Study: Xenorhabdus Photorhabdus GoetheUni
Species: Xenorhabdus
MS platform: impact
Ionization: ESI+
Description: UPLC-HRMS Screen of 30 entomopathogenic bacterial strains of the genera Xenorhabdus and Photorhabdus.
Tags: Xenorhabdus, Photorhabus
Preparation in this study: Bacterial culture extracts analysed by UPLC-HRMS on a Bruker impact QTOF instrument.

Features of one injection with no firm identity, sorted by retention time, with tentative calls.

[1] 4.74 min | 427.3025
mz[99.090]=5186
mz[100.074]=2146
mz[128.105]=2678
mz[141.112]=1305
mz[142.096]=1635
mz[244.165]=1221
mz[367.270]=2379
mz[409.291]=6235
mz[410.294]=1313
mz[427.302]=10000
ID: [M+H]+ of C20H38N6O4; probably leupeptin, CC(=O)NC(CC(C)C)C(=O)NC(CC(C)C)C(=O)NC(C=O)CCCNC(=N)N or a near isomer. Likely class: Carboxylic acids and derivatives. (p = 0.78).
Peak formulas, by exact mass: 99.090: C5H11N2+ | 100.074: C5H10NO+ | 128.105: C7H14NO+ | 141.112: C6H13N4+ | 142.096: C6H12N3O+ | 244.165: C11H22N3O3+ | 367.270: C19H35N4O3+ loss of CH4N2O | 409.291: C20H37N6O3+ loss of H2O | 427.302: C20H39N6O4+ (precursor)
Chance of each structure for C20H38N6O4 [M+H]+: leupeptin, CC(=O)NC(CC(C)C)C(=O)NC(CC(C)C)C(=O)NC(C=O)CCCNC(=N)N, p=0.23 | Acetyl-leucyl-isoleucyl-argininal, CCC(C)C(NC(=O)C(CC(C)C)NC(C)=O)C(=O)NC(C=O)CCCNC(=N)N, p=0.03 | none of these, p=0.74

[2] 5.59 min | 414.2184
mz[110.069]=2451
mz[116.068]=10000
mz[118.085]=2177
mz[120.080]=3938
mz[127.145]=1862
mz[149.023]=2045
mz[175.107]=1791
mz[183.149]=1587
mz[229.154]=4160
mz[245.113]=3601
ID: Low-mass fragments fit 127.145 C9H19+, 118.085 C5H12NO2+, 116.068 C5H10NO2+.

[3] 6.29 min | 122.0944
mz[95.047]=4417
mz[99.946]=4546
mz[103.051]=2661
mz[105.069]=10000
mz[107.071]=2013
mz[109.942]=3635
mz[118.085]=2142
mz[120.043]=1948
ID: Best ion formula, uncertain: C8H12N+. A better scan would help confirm this. Much of the strong signal is not assigned to this ion.

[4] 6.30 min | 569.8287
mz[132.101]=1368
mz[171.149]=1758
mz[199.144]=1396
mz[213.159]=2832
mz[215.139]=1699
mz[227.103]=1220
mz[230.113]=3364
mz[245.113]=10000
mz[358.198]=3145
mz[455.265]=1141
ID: Low-mass fragments fit 171.149 C9H19N2O+.

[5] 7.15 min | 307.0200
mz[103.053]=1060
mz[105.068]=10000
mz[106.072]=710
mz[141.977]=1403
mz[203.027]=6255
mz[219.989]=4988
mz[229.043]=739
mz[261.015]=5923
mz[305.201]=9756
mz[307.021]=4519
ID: Ion formula C13H11N2O3S2+; adduct and structure open.

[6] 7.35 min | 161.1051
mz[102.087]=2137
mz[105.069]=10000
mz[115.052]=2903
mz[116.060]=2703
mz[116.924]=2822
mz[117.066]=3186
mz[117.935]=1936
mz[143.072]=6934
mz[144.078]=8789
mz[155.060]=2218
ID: Best ion formula, uncertain: C10H13N2+. Much of the strong signal is not assigned to this ion.

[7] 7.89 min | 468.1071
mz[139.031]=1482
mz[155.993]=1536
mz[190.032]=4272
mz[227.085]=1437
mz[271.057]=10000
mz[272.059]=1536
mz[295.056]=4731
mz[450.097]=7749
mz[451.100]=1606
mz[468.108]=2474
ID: Best ion formula, uncertain: C20H26N3O4S3+. (p = 0.68).
Peak formulas, by exact mass: 139.031: C6H7N2S+ | 155.993: C6H6NS2+ | 450.097: C20H24N3O3S3+ loss of H2O | 468.108: C20H26N3O4S3+ (precursor)
Chance of each structure for C20H25N3O4S3 [M+H]+: COC(=O)C1(C)CSC(CC(O)C2CSC(C3CSC(c4ccccc4O)=N3)N2)=N1 (in silico), p=0.11 | none of these, p=0.89

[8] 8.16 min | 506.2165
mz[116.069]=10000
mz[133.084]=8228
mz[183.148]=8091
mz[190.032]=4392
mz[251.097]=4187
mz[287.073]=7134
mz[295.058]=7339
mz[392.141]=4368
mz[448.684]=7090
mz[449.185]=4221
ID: Low-mass fragments fit 116.069 C5H10NO2+.

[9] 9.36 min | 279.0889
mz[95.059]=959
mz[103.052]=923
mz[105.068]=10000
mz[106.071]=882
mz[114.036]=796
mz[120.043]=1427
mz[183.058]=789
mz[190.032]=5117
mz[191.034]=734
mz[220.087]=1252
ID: Ranked ion formulas (unconfirmed): C12H15N4O2S+ 0.40.

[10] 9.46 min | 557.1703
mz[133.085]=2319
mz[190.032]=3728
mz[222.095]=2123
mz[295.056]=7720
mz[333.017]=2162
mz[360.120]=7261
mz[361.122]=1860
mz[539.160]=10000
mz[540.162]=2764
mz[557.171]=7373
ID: Neutral losses: H2O to 539.160. Ranked ion formulas (unconfirmed): C34H25N2O6+ 0.12; C27H29N2O11+ 0.10.

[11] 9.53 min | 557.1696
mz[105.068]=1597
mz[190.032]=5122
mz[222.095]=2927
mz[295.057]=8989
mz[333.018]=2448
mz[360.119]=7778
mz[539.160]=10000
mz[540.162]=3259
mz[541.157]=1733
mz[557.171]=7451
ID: Neutral losses: H2O to 539.160. Ranked ion formulas (unconfirmed): C34H25N2O6+ 0.70; C27H29N2O11+ 0.09. Under C34H25N2O6+: assigned ions: 539.160 C34H23N2O5+, 360.119 C22H18NO4+, 295.057 C17H11O5+, 190.032 C6H8NO6+, 105.068 C8H9+.

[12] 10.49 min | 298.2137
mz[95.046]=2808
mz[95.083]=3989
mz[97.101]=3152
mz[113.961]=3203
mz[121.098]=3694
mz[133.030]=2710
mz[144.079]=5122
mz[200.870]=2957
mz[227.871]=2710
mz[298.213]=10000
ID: Best ion formula, uncertain: C18H29NNaO+. This ion alone may not settle the call. Much of the strong signal is not assigned to this ion.

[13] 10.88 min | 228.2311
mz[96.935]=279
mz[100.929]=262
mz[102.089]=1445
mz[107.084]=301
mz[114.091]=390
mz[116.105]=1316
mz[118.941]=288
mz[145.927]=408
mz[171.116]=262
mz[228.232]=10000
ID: Best ion formula, uncertain: C14H30NO+.

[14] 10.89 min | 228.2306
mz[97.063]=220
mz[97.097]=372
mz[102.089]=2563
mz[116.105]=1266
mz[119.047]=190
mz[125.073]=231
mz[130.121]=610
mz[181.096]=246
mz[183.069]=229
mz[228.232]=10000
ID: Ion C14H30NO+, likely [M+H]+ of C14H29NO; structure open. (p = 0.89).
Peak formulas, by exact mass: 97.063: C6H9O+ | 102.089: C5H12NO+ | 116.105: C6H14NO+ | 130.121: C7H16NO+ loss of C7H14 | 228.232: C14H30NO+ (precursor)
Chance of each structure for C14H29NO [M+H]+: NN-Dimethyllauramide, CCCCCCCCCCCC(=O)N(C)C, p=0.38 | Tetradecanamide, CCCCCCCCCCCCCC(N)=O, p=0.06 | none of these, p=0.56

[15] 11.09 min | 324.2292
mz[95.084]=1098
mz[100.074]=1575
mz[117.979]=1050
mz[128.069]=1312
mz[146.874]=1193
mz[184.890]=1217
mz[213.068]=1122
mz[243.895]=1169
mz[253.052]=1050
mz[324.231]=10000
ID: Ion formula C20H31NNaO+; adduct and structure open. This ion alone may not settle the call.

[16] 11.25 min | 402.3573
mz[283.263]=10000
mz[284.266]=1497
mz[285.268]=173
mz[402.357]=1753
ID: [M]+ of C23H48NO4; probably 2-hexadecanoyloxyethyl-bis(2-hydroxyethyl)-methylazanium, CCCCCCCCCCCCCCCC(=O)OCC[N+](C)(CCO)CCO or a near isomer. (p = 0.70).
Peak formulas, by exact mass: 283.263: C18H35O2+ | 402.357: C23H48NO4+ (precursor)
Chance of each structure: 2-hexadecanoyloxyethyl-bis(2-hydroxyethyl)-methylazanium, CCCCCCCCCCCCCCCC(=O)OCC[N+](C)(CCO)CCO as [M]+, p=0.70 | 2-[2-[2-(methylamino)ethoxy]ethoxy]ethyl hexadecanoate, CCCCCCCCCCCCCCCC(=O)OCCOCCOCCNC as [M+H]+, p=0.03 | none of these, p=0.27

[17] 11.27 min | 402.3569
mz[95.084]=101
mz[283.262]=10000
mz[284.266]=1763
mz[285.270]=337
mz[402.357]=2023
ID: [M]+ of C23H48NO4; probably 2-hexadecanoyloxyethyl-bis(2-hydroxyethyl)-methylazanium, CCCCCCCCCCCCCCCC(=O)OCC[N+](C)(CCO)CCO or a near isomer. (p = 0.70).
Peak formulas, by exact mass: 283.262: C18H35O2+ | 402.357: C23H48NO4+ (precursor)
Chance of each structure: 2-hexadecanoyloxyethyl-bis(2-hydroxyethyl)-methylazanium, CCCCCCCCCCCCCCCC(=O)OCC[N+](C)(CCO)CCO as [M]+, p=0.70 | 2-[2-[2-(methylamino)ethoxy]ethoxy]ethyl hexadecanoate, CCCCCCCCCCCCCCCC(=O)OCCOCCOCCNC as [M+H]+, p=0.05 | none of these, p=0.25

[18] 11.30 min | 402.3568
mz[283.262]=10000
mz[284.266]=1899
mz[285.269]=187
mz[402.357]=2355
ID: [M]+ of C23H48NO4; probably 2-hexadecanoyloxyethyl-bis(2-hydroxyethyl)-methylazanium, CCCCCCCCCCCCCCCC(=O)OCC[N+](C)(CCO)CCO or a near isomer. (p = 0.70).
Peak formulas, by exact mass: 283.262: C18H35O2+ | 402.357: C23H48NO4+ (precursor)
Chance of each structure: 2-hexadecanoyloxyethyl-bis(2-hydroxyethyl)-methylazanium, CCCCCCCCCCCCCCCC(=O)OCC[N+](C)(CCO)CCO as [M]+, p=0.70 | 2-[2-[2-(methylamino)ethoxy]ethoxy]ethyl hexadecanoate, CCCCCCCCCCCCCCCC(=O)OCCOCCOCCNC as [M+H]+, p=0.03 | none of these, p=0.27

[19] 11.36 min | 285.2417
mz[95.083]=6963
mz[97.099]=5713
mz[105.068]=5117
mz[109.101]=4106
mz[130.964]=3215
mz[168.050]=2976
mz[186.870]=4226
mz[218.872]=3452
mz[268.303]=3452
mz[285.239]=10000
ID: Best ion formula, uncertain: C17H33O3+. Much of the strong signal is not assigned to this ion.

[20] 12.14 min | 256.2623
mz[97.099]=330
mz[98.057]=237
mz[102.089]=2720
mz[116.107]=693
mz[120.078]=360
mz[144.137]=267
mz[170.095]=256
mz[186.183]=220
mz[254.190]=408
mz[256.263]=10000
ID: Ion C16H34NO+, likely [M+H]+ of C16H33NO; structure open. (p = 0.77).
Peak formulas, by exact mass: 97.099: C7H13+ | 102.089: C5H12NO+ | 116.107: C6H14NO+ | 144.137: C8H18NO+ | 186.183: C11H24NO+ loss of C5H10 | 256.263: C16H34NO+ (precursor)
Chance of each structure for C16H33NO [M+H]+: N,N-dimethyltetradecanamide, CCCCCCCCCCCCCC(=O)N(C)C, p=0.11 | N-(9-methyldecyl)pentanamide, CCCCC(=O)NCCCCCCCCC(C)C, p=0.08 | none of these, p=0.81

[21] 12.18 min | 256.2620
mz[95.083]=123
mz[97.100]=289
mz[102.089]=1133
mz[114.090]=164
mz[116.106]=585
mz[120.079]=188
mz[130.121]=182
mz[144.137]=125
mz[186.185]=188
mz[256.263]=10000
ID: Ion C16H34NO+, likely [M+H]+ of C16H33NO; structure open. Likely class: Fatty Acyls. (p = 0.96).
Peak formulas, by exact mass: 95.083: C7H11+ | 97.100: C7H13+ | 102.089: C5H12NO+ | 114.090: C6H12NO+ | 116.106: C6H14NO+ | 130.121: C7H16NO+ | 144.137: C8H18NO+ | 186.185: C11H24NO+ loss of C5H10 | 256.263: C16H34NO+ (precursor)
Chance of each structure for C16H33NO [M+H]+: Palmitamide, CCCCCCCCCCCCCCCC(N)=O, p=0.10 | N,N-dimethyltetradecanamide, CCCCCCCCCCCCCC(=O)N(C)C, p=0.05 | N-methylpentadecanamide, CCCCCCCCCCCCCCC(=O)NC, p=0.04 | none of these, p=0.81

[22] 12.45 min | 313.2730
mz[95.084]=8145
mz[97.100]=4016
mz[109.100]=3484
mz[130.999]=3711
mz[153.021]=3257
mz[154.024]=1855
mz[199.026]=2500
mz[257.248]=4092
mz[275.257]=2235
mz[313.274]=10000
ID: Best ion formula, uncertain: C19H37O3+. Much of the strong signal is not assigned to this ion.

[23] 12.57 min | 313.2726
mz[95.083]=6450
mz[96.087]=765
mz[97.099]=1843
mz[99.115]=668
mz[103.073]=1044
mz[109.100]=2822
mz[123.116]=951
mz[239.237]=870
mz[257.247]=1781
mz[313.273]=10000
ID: Probably MG 16:0, C19H38O4, as [M+H-H2O]+. (p = 0.73).
Peak formulas, by exact mass: 95.083: C7H11+ | 97.099: C7H13+ | 99.115: C7H15+ | 103.073: C5H11O2+ | 109.100: C8H13+ | 123.116: C9H15+ | 239.237: C16H31O+ loss of C3H6O2 | 257.247: C16H33O2+ loss of C3H4O | 313.273: C19H37O3+ (precursor)

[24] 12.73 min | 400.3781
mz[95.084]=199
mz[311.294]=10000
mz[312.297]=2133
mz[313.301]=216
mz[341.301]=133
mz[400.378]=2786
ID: [M]+ of C24H50NO3; a weak lead is 2-hydroxyethyl-dimethyl-(2-octadecanoyloxyethyl)azanium, CCCCCCCCCCCCCCCCCC(=O)OCC[N+](C)(C)CCO or something close to it. (p = 0.59).
Peak formulas, by exact mass: 311.294: C20H39O2+ loss of C4H11NO | 400.378: C24H50NO3+ (precursor)
Chance of each structure for C24H50NO3 [M]+: 2-hydroxyethyl-dimethyl-(2-octadecanoyloxyethyl)azanium, CCCCCCCCCCCCCCCCCC(=O)OCC[N+](C)(C)CCO, p=0.59 | none of these, p=0.41

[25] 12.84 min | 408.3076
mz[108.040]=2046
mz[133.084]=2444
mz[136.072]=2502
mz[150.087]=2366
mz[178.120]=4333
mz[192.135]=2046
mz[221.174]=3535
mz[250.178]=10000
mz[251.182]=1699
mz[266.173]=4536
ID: Ranked ion formulas (unconfirmed): C24H42NO4+ 0.75. The first would be C24H41NO4 as [M+H]+. Under C24H42NO4+: peaks explained: 266.173 C15H24NO3+, 250.178 C15H24NO2+, 221.174 C11H25O4+, 192.135 C12H18NO+, 178.120 C11H16NO+.

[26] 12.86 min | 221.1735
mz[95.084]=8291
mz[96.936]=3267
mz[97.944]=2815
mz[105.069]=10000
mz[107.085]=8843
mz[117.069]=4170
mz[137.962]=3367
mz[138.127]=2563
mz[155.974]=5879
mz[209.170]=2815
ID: Low-mass fragments fit 138.127 C9H16N+.

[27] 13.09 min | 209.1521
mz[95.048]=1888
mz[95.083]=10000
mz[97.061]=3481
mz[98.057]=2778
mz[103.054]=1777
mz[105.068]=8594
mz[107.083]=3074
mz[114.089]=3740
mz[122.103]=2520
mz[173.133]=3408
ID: Best ion formula, uncertain: C13H21O2+.

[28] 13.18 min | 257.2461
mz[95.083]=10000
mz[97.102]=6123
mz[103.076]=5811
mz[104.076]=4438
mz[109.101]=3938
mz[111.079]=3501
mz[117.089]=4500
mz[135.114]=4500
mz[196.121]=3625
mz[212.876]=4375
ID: Best ion formula, uncertain: C16H33O2+. Much of the strong signal is not assigned to this ion.

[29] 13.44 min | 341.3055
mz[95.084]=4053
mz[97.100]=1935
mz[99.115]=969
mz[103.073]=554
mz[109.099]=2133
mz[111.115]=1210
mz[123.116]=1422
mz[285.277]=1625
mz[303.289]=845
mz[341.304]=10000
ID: Best ion formula, uncertain: C21H41O3+. (p = 0.79).
Peak formulas, by exact mass: 95.084: C7H11+ | 97.100: C7H13+ | 99.115: C7H15+ | 103.073: C5H11O2+ | 109.099: C8H13+ | 111.115: C8H15+ | 123.116: C9H15+ | 285.277: C18H37O2+ loss of C3H4O | 303.289: C18H39O3+ loss of C3H2 | 341.304: C21H41O3+ (precursor)

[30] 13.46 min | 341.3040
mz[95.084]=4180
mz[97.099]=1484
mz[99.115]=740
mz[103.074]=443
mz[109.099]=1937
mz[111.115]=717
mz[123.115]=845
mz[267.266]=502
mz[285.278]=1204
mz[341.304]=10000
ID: Probably MG 18:0, C21H42O4, as [M+H-H2O]+. (p = 0.81).
Peak formulas, by exact mass: 95.084: C7H11+ | 97.099: C7H13+ | 99.115: C7H15+ | 103.074: C5H11O2+ | 109.099: C8H13+ | 111.115: C8H15+ | 123.115: C9H15+ | 267.266: C18H35O+ loss of C3H6O2 | 285.278: C18H37O2+ loss of C3H4O | 341.304: C21H41O3+ (precursor)
